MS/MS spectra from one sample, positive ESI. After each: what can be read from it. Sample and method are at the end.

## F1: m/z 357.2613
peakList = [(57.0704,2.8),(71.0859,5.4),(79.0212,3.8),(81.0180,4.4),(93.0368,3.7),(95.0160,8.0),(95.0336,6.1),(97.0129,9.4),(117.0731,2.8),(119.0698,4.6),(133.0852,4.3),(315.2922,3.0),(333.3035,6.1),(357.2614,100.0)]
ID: Fragments with one fitting formula: 119.0698 C5H11O3+, 71.0859 C5H11+, 57.0704 C4H9+. No confident formula. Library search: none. Observed at 354 s.

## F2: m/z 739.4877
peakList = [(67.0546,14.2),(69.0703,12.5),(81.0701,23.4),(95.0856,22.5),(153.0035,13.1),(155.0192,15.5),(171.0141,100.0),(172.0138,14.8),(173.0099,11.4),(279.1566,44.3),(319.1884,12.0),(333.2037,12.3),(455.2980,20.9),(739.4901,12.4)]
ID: Fragments with one fitting formula: 95.0856 C7H11+, 81.0701 C6H9+, 69.0703 C5H9+, 67.0546 C5H7+. No confident formula. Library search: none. Observed at 354 s.

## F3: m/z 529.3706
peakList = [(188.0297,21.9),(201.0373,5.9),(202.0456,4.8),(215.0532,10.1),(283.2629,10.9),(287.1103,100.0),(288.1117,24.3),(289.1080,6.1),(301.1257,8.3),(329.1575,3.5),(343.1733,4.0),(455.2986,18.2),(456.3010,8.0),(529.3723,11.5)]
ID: Ranked ion formulas (unconfirmed): C27H54NaO8+ (score 0.10, explains 89%). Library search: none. Observed at 357 s.

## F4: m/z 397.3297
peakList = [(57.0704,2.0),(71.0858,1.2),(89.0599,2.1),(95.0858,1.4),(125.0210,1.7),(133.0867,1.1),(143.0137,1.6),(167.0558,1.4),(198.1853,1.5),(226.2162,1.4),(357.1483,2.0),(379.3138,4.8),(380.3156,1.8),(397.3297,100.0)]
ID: Fragments with one fitting formula: 133.0867 C6H13O3+, 95.0858 C7H11+, 89.0599 C4H9O2+, 71.0858 C5H11+, 57.0704 C4H9+. No confident formula. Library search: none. Observed at 357 s.

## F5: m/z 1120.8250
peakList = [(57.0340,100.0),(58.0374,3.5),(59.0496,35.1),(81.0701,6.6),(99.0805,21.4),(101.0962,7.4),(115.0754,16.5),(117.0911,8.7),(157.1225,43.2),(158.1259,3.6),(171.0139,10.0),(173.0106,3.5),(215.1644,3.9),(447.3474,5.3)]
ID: Fragments with one fitting formula: 81.0701 C6H9+, 59.0496 C3H7O+, 57.0340 C3H5O+. No confident formula. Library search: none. Observed at 354 s.

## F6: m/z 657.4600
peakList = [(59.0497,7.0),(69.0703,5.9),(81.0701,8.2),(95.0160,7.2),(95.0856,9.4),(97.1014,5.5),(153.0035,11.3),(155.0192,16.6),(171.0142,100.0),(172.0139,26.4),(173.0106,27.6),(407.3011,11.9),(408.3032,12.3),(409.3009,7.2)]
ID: Fragments with one fitting formula: 97.1014 C7H13+, 95.0856 C7H11+, 81.0701 C6H9+, 69.0703 C5H9+, 59.0497 C3H7O+. No confident formula. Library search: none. Observed at 365 s.

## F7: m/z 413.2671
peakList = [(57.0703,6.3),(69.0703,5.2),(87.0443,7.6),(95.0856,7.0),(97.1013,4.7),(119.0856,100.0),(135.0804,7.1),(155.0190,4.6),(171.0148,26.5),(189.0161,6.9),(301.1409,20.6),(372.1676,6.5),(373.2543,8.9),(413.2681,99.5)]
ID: Tentative composition C24H38NaO4+. Estimated probability 0.63. Observed at 360 s.
Peaks: 413.2681 C24H38NaO4+ (precursor) | 301.1409 C16H22NaO4+ | 189.0161 C8H6NaO4+ | 135.0804 C9H11O+ | 119.0856 C9H11+ | 97.1013 C7H13+ | 95.0856 C7H11+ | 87.0443 C4H7O2+ | 69.0703 C5H9+ | 57.0703 C4H9+

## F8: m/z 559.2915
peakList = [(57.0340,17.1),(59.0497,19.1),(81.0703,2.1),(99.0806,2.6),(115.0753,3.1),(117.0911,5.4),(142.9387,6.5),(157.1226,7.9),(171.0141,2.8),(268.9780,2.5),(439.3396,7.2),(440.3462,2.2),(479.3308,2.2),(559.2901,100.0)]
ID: Fragments with one fitting formula: 81.0703 C6H9+, 59.0497 C3H7O+, 57.0340 C3H5O+. No confident formula. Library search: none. Observed at 354 s.

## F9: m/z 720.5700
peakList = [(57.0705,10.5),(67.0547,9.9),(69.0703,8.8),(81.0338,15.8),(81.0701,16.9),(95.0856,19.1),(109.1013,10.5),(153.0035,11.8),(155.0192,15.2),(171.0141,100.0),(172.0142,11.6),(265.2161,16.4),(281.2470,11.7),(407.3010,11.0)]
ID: Fragments with one fitting formula: 109.1013 C8H13+, 95.0856 C7H11+, 81.0701 C6H9+, 81.0338 C5H5O+, 69.0703 C5H9+, 67.0547 C5H7+, 57.0705 C4H9+. No confident formula. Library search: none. Observed at 356 s.

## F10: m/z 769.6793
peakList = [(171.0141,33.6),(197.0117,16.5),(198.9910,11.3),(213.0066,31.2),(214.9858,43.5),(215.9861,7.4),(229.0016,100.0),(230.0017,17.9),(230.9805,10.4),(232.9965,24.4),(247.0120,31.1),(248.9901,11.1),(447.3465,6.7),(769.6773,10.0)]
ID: No confident formula. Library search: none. Observed at 358 s.

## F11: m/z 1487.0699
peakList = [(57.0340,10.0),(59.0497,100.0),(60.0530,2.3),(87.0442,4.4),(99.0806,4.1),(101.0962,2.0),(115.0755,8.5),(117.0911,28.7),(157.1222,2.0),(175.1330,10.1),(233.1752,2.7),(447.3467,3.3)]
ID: Fragments with one fitting formula: 59.0497 C3H7O+, 57.0340 C3H5O+. No confident formula. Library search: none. Observed at 367 s.

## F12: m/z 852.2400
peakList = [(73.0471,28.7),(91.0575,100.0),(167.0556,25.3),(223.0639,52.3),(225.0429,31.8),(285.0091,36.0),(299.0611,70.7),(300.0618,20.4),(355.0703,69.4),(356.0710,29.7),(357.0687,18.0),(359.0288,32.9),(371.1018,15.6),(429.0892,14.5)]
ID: Reads as siloxane background ion. Estimated probability 0.95. Observed at 364 s.

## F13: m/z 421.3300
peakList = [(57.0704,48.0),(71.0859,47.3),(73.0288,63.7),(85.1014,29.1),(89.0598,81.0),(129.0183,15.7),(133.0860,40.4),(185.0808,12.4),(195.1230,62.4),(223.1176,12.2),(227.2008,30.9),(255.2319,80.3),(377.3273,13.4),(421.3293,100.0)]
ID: Fragments with one fitting formula: 89.0598 C4H9O2+, 85.1014 C6H13+, 73.0288 C3H5O2+, 71.0859 C5H11+, 57.0704 C4H9+. No confident formula. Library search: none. Observed at 365 s.

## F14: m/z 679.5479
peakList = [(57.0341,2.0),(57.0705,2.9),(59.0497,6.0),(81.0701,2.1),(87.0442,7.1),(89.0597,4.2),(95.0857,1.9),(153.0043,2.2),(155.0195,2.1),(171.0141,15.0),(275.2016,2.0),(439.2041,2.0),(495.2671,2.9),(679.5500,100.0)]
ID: Fragments with one fitting formula: 95.0857 C7H11+, 89.0597 C4H9O2+, 87.0442 C4H7O2+, 81.0701 C6H9+, 59.0497 C3H7O+, 57.0705 C4H9+, 57.0341 C3H5O+. No confident formula. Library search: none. Observed at 367 s.

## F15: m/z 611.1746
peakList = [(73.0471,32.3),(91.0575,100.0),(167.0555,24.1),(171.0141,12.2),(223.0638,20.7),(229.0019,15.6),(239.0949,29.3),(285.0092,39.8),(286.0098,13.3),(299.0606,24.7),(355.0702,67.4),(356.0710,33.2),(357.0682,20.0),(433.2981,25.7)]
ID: Reads as siloxane background ion. Estimated probability 0.95. Observed at 352 s.

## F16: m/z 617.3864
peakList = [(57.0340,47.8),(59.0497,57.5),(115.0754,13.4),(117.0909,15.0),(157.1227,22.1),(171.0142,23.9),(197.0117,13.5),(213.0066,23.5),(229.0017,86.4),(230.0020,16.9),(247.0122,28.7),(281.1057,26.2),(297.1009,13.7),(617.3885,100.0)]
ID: Fragments with one fitting formula: 157.1227 C9H17O2+, 59.0497 C3H7O+, 57.0340 C3H5O+. No confident formula. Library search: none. Observed at 362 s.

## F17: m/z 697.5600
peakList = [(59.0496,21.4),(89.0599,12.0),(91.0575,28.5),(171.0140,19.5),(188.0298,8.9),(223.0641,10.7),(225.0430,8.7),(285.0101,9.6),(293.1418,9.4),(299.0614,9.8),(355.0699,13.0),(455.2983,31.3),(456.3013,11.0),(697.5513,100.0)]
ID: Fragments with one fitting formula: 89.0599 C4H9O2+, 59.0496 C3H7O+. No confident formula. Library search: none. Observed at 366 s.

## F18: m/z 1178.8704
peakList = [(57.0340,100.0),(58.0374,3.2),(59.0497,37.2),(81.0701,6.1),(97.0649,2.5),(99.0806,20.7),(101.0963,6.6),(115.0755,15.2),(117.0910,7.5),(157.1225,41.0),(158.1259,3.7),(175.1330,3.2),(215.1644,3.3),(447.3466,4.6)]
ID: Fragments with one fitting formula: 81.0701 C6H9+, 59.0497 C3H7O+, 57.0340 C3H5O+. No confident formula. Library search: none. Observed at 359 s.

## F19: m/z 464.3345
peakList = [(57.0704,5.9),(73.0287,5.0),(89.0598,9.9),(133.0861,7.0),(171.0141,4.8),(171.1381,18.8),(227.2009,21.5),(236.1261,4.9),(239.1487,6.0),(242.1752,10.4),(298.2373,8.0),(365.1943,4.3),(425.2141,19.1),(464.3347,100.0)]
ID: Fragments with one fitting formula: 89.0598 C4H9O2+, 73.0287 C3H5O2+, 57.0704 C4H9+. No confident formula. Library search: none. Observed at 352 s.

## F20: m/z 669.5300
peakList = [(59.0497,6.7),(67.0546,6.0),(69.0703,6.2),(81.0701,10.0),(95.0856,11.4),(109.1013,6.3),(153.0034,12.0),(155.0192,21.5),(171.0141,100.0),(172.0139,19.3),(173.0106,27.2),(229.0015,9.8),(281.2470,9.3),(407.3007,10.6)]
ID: Fragments with one fitting formula: 109.1013 C8H13+, 95.0856 C7H11+, 81.0701 C6H9+, 69.0703 C5H9+, 67.0546 C5H7+, 59.0497 C3H7O+. No confident formula. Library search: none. Observed at 355 s.

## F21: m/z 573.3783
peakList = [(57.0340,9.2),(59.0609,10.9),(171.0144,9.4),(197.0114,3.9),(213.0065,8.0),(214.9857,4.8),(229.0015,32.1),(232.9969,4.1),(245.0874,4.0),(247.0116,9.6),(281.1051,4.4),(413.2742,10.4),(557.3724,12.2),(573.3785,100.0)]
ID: Fragments with one fitting formula: 59.0609 C2H7N2+, 57.0340 C3H5O+. No confident formula. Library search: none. Observed at 353 s.

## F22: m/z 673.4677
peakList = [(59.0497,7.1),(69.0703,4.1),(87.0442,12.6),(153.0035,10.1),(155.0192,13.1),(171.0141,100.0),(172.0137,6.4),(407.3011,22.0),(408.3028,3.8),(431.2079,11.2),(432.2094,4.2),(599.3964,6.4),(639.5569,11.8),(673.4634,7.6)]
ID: Fragments with one fitting formula: 87.0442 C4H7O2+, 59.0497 C3H7O+. Ranked ion formulas (unconfirmed): C40H65O8+ (score 0.43, explains 77%). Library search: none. Observed at 353 s.

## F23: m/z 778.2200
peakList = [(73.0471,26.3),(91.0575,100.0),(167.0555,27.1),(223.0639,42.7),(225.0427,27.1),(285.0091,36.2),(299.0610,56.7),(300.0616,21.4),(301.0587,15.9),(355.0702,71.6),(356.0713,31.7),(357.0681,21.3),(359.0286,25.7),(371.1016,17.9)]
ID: Reads as siloxane background ion. Estimated probability 0.95. Observed at 355 s.

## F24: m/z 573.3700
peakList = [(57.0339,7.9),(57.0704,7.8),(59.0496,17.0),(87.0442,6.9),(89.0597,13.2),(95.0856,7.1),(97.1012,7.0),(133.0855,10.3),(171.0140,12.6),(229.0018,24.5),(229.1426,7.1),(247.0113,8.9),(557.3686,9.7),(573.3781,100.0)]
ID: Fragments with one fitting formula: 97.1012 C7H13+, 95.0856 C7H11+, 89.0597 C4H9O2+, 87.0442 C4H7O2+, 59.0496 C3H7O+, 57.0704 C4H9+, 57.0339 C3H5O+. No confident formula. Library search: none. Observed at 365 s.

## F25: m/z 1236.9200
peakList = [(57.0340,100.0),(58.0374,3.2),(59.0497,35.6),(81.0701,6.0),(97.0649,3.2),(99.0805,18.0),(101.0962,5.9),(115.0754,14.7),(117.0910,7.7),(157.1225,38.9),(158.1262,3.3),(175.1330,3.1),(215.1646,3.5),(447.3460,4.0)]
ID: Fragments with one fitting formula: 81.0701 C6H9+, 59.0497 C3H7O+, 57.0340 C3H5O+. No confident formula. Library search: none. Observed at 364 s.

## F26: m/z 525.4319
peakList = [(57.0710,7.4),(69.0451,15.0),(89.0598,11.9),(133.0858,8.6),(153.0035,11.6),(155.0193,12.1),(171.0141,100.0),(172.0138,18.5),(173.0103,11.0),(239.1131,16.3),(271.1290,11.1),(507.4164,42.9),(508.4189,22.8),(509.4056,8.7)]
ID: Fragments with one fitting formula: 89.0598 C4H9O2+, 69.0451 C3H5N2+. No confident formula. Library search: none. Observed at 363 s.

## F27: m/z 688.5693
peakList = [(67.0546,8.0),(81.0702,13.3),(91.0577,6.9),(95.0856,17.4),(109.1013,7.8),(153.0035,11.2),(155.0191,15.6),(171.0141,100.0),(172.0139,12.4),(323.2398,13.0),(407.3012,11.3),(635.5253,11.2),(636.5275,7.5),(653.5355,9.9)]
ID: Fragments with one fitting formula: 109.1013 C8H13+, 95.0856 C7H11+, 81.0702 C6H9+, 67.0546 C5H7+. No confident formula. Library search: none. Observed at 359 s.

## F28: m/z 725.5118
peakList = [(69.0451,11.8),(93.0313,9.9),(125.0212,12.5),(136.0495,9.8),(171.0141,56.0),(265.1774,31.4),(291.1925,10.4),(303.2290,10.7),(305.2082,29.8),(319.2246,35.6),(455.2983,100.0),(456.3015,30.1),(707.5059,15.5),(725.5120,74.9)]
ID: Fragments with one fitting formula: 69.0451 C3H5N2+. No confident formula. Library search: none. Observed at 353 s.

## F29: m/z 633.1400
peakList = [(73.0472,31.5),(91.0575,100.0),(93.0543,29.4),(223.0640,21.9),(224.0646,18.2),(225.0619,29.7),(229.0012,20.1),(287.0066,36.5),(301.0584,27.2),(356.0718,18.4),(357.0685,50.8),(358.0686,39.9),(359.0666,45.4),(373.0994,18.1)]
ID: Fragments with one fitting formula: 93.0543 C3H9O3+. No confident formula. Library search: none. Observed at 352 s.

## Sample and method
Instrument: Q Exactive
Preparation in this study: Thermo Vanquish UHPLC coupled to Q Exactive, data-dependent acquisition, positive ionisation mode.
Method: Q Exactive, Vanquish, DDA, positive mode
Study: cyclic peptide 94NPD2 - positive mode
Keywords: gnps
